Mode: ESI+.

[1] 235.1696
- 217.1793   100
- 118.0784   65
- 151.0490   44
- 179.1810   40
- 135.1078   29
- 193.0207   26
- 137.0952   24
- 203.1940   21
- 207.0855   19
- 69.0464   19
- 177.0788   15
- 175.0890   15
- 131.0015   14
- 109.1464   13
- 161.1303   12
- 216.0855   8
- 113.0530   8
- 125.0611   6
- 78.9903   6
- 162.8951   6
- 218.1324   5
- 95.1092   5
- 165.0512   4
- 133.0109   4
Ion formula probably C15H23O2+. Some main peaks are unassigned, so the spectrum may be mixed. It comes off at 1021 s.

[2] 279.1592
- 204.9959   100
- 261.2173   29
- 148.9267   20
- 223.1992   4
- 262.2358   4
Composition C16H23O4+; not identified further. This scan alone may not settle the call. Some main peaks are unassigned, so the spectrum may be mixed. It comes off at 1007 s.

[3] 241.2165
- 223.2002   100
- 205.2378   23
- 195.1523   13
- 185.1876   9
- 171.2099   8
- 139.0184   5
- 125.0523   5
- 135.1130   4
Ion formula probably C15H29O2+. Some main peaks are unassigned, so the spectrum may be mixed. It comes off at 1009 s.

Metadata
Source: Homo sapiens
Acquired on: LTQ Orbitrap Velos
Preparation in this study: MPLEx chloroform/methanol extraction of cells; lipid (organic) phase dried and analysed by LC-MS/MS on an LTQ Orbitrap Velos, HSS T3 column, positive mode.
This injection: method: lipidomics LC-MS/MS, positive mode, HSS T3, LTQ Orbitrap Velos; time: 36 h; material: primary lung fibroblasts; treatment: mock infection (no virus)
Project: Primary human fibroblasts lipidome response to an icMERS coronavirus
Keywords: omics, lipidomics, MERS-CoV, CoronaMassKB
